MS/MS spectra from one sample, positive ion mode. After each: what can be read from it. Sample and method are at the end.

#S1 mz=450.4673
  368.3912(100) [C24H50NO+ (C6H10 lost)]
  369.3948(25)
  450.4723(15) [C30H60NO+ (precursor)]
-> Likely formula C30H59NO ([M+H]+, ion C30H60NO+). (p = 0.70). RT 10.6 min.
Ranked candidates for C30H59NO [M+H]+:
CCCCCCCCCCCCCCCCCCCCCCCC(=O)NC1CCCCC1 (in silico): 10%
other: 90%

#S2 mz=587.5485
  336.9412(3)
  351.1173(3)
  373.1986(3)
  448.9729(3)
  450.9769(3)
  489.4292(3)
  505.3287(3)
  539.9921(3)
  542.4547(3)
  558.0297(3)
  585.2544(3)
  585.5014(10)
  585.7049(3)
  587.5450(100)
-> The ion is C36H72N2NaO2+. Another ion of the same compound would help confirm this. RT 11.4 min.

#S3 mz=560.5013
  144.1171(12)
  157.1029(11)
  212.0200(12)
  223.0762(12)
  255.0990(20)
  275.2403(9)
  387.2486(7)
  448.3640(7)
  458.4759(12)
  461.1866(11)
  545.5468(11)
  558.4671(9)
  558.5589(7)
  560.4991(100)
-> The ion is C34H67NNaO3+. Another ion of the same compound would help confirm this. RT 11.0 min.

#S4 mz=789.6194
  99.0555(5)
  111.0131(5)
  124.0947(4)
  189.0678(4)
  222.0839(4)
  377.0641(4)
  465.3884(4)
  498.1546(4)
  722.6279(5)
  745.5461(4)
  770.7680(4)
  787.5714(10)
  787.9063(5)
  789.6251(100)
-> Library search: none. No confident formula. By mass alone: 99.0555 C4H7N2O+. RT 11.6 min.

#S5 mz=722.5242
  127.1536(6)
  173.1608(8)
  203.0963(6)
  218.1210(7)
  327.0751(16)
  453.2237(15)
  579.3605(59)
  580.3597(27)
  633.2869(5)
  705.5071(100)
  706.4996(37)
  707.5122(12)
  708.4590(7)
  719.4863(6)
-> Ion formula probably C45H73NO4P+. Another ion of the same compound would help confirm this. RT 12.1 min.

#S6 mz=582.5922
  254.2399(5)
  281.2952(12) [C18H37N2+]
  282.2787(100) [C18H36NO+]
  283.2807(16)
  299.3043(29) [C18H39N2O+]
  401.2871(5)
  537.5367(9) [C34H69N2O2+ (C2H7N lost)]
  542.4359(5)
-> [M+NH4]+ of C36H72N2O2; a weak lead is N-[2-(hexadecanoylamino)ethyl]octadecanamide, CCCCCCCCCCCCCCCCCC(=O)NCCNC(=O)CCCCCCCCCCCCCCC or something close to it. A better scan would help confirm this. (p = 0.67). RT 10.4 min.
Ranked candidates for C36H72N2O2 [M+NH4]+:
N-[2-(hexadecanoylamino)ethyl]octadecanamide, CCCCCCCCCCCCCCCCCC(=O)NCCNC(=O)CCCCCCCCCCCCCCC: 67%
other: 33%

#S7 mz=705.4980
  327.0780(39) [C18H16O4P+]
  327.1770(6) [C24H23O+]
  328.0755(11)
  453.2184(100) [C27H34O4P+]
  454.2169(17)
  455.2253(5)
  579.3559(75) [C36H52O4P+]
  580.3629(39)
  581.3771(9) [C36H54O4P+]
  652.4573(5)
  701.5703(4)
  702.4191(5)
  702.5879(5)
  705.4980(93) [C45H70O4P+ (precursor)]
-> Ion formula probably C45H70O4P+. (p = 0.64). RT 12.1 min.
Ranked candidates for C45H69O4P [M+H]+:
tris(4-nonylphenyl) phosphate, CCCCCCCCCc1ccc(OP(=O)(Oc2ccc(CCCCCCCCC)cc2)Oc2ccc(CCCCCCCCC)cc2)cc1: 9%
tris(2-nonylphenyl) phosphate, CCCCCCCCCc1ccccc1OP(=O)(Oc1ccccc1CCCCCCCCC)Oc1ccccc1CCCCCCCCC: 4%
other: 87%

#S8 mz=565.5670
  281.3000(15)
  282.2808(100) [C18H36NO+]
  283.2836(15)
  299.3051(17) [C18H39N2O+]
  309.3259(16) [C20H41N2+]
  310.3108(92) [C20H40NO+]
  311.3158(17)
  327.3385(17) [C20H43N2O+]
-> Likely N-[2-(hexadecanoylamino)ethyl]octadecanamide, CCCCCCCCCCCCCCCCCC(=O)NCCNC(=O)CCCCCCCCCCCCCCC or a close isomer (C36H72N2O2, [M+H]+). Likely class: Fatty Acyls. (p = 0.73). RT 11.5 min.
Ranked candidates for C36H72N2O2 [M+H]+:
N-[2-(hexadecanoylamino)ethyl]octadecanamide, CCCCCCCCCCCCCCCCCC(=O)NCCNC(=O)CCCCCCCCCCCCCCC: 73%
other: 27%

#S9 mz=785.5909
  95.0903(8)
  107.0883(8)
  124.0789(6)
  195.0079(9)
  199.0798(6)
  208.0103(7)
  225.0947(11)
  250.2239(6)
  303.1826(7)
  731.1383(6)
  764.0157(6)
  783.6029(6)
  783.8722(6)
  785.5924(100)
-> Ion formula probably C48H81O8+. RT 10.4 min.

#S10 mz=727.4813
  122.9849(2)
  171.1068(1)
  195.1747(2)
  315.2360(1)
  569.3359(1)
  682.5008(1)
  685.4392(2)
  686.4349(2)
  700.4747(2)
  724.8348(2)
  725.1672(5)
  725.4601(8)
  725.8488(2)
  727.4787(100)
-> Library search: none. No confident formula. Mass differences fit HCN to 700.4747, C3H6 to 685.4392. RT 11.7 min.

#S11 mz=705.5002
  251.0474(7)
  327.0803(87)
  328.0884(5)
  329.0827(5)
  378.1776(5)
  453.2223(58) [C27H34O4P+]
  454.2233(20)
  455.2194(13)
  561.3279(5)
  565.3453(5) [C35H50O4P+]
  579.3601(100) [C36H52O4P+]
  580.3637(38)
  581.3767(7) [C36H54O4P+]
  705.4968(61) [C45H70O4P+ (precursor)]
-> Ion formula probably C45H70O4P+. (p = 0.72). RT 12.0 min.
Ranked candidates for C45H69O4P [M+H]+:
tris(4-nonylphenyl) phosphate, CCCCCCCCCc1ccc(OP(=O)(Oc2ccc(CCCCCCCCC)cc2)Oc2ccc(CCCCCCCCC)cc2)cc1: 9%
tris(2-nonylphenyl) phosphate, CCCCCCCCCc1ccccc1OP(=O)(Oc1ccccc1CCCCCCCCC)Oc1ccccc1CCCCCCCCC: 8%
tris[2-(7-methyloctyl)phenyl] phosphate, CC(C)CCCCCCc1ccccc1OP(=O)(Oc1ccccc1CCCCCCC(C)C)Oc1ccccc1CCCCCCC(C)C: 4%
other: 79%

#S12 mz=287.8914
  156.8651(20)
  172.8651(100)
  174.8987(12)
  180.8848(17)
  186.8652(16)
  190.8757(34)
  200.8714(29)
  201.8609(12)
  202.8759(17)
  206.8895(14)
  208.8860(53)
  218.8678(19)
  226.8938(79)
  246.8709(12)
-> Ion formula probably C4H5Cl2KNO5S+. A better scan would help confirm this. Much of the strong signal is not assigned to this ion. RT 12.5 min.

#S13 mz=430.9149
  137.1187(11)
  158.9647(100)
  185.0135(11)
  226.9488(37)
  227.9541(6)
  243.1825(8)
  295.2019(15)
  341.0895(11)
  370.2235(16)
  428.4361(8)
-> Probably not a sample metabolite as such: salt cluster ion, C6O6F9Na4+. (p = 0.95). RT 12.3 min.

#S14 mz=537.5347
  281.2951(14) [C18H37N2+]
  282.2798(100) [C18H36NO+]
  283.2843(22)
  299.3018(8)
-> [M+H]+ of C34H68N2O2; a weak lead is N-[2-(hexadecanoylamino)ethyl]hexadecanamide, CCCCCCCCCCCCCCCC(=O)NCCNC(=O)CCCCCCCCCCCCCCC or something close to it. Likely class: Fatty Acyls. (p = 0.67). RT 10.4 min.
Ranked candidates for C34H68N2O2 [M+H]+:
N-[2-(hexadecanoylamino)ethyl]hexadecanamide, CCCCCCCCCCCCCCCC(=O)NCCNC(=O)CCCCCCCCCCCCCCC: 67%
other: 33%

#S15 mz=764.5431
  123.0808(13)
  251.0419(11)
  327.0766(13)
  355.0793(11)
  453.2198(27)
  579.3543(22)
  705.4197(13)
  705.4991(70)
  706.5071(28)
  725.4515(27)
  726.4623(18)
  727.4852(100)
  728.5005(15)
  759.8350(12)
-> Ion formula probably C40H79NO10P+. RT 11.8 min.

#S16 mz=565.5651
  117.9571(5)
  167.9948(6)
  170.0019(4)
  281.2990(15)
  282.2789(100) [C18H36NO+]
  283.2842(31)
  299.3089(17)
  309.3313(17)
  310.3091(94) [C20H40NO+]
  311.3200(18)
  327.3403(15)
-> Likely N-[2-(hexadecanoylamino)ethyl]octadecanamide, CCCCCCCCCCCCCCCCCC(=O)NCCNC(=O)CCCCCCCCCCCCCCC or a close isomer (C36H72N2O2, [M+H]+). Likely class: Fatty Acyls. A better scan would help confirm this. (p = 0.74). RT 11.5 min.
Ranked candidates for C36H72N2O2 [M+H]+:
N-[2-(hexadecanoylamino)ethyl]octadecanamide, CCCCCCCCCCCCCCCCCC(=O)NCCNC(=O)CCCCCCCCCCCCCCC: 74%
other: 26%

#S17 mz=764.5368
  327.0787(5)
  453.2091(10)
  579.3621(18) [C29H56O9P+]
  580.3574(13) [C28H55NO9P+]
  705.4982(40)
  706.5073(21) [C37H73NO9P+ (C3H6O lost)]
  707.4967(8)
  725.4578(6)
  727.3845(5)
  727.4809(100)
  728.4941(10) [C40H73O9P+•]
-> Ion formula probably C40H79NO10P+. A better scan would help confirm this. (p = 0.56). RT 12.0 min.

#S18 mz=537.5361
  254.2470(5) [C16H32NO+]
  281.2943(10) [C18H37N2+]
  282.2795(100) [C18H36NO+]
  283.2863(23)
  299.3075(8) [C18H39N2O+]
-> [M+H]+ of C34H68N2O2; a weak lead is N-[2-(hexadecanoylamino)ethyl]hexadecanamide, CCCCCCCCCCCCCCCC(=O)NCCNC(=O)CCCCCCCCCCCCCCC or something close to it. Likely class: Fatty Acyls. (p = 0.68). RT 10.4 min.
Ranked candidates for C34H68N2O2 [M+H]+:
N-[2-(hexadecanoylamino)ethyl]hexadecanamide, CCCCCCCCCCCCCCCC(=O)NCCNC(=O)CCCCCCCCCCCCCCC: 68%
other: 32%

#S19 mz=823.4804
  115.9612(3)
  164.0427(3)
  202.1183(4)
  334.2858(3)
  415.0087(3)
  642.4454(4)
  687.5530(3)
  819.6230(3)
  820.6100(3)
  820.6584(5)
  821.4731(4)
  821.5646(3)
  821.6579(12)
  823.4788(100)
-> Ion formula probably C42H72NaO14+. RT 11.0 min.

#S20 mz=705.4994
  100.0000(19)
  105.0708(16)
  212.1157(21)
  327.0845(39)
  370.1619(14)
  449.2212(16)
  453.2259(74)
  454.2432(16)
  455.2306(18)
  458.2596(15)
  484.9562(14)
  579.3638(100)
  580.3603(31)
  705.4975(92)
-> Ion formula probably C45H70O4P+. A better scan would help confirm this. Much of the strong signal is not assigned to this ion. RT 11.9 min.

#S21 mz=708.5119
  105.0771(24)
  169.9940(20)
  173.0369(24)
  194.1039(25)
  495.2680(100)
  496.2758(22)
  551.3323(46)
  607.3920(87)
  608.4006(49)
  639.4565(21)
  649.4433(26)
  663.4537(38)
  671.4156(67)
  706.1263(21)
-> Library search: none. No confident formula. Mass differences fit C2H7N to 663.4537, C3H9N to 649.4433. RT 10.6 min.

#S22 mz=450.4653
  167.0166(7)
  186.1879(6)
  215.0640(6)
  295.0923(6)
  333.1971(5)
  368.3075(5)
  368.3903(100) [C24H50NO+ (C6H10 lost)]
  369.3907(38)
  370.3842(6)
  430.9095(7)
  434.3650(7)
  450.4682(38) [C30H60NO+ (precursor)]
-> Ion formula probably C30H60NO+. A better scan would help confirm this. (p = 0.88). RT 10.6 min.

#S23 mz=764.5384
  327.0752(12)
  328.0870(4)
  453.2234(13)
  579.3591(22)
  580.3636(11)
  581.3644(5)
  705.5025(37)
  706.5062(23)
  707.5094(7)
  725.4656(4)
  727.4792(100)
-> Ion formula probably C40H79NO10P+. A better scan would help confirm this. Much of the strong signal is not assigned to this ion. RT 12.0 min.

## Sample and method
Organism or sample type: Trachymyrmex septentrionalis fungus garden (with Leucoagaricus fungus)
MS platform: maXis
Study design: Fungus gardens of the ant Trachymyrmex septentrionalis were collected from colonies at several sites and extracted with dichloromethane-methanol. The study is a survey of fungus garden chemistry by LC-MS/MS, with solvent blanks and standard mixes as controls.
Sample metadata: setting: North Carolina (colony collection site); extract: dichloromethane-methanol 2:1; latitude and longitude as deposited: 34.68 N, 78.60 W; health: healthy; method: UPLC C18 reversed phase, maXis Q-TOF, ESI positive; material: fungus garden
Study: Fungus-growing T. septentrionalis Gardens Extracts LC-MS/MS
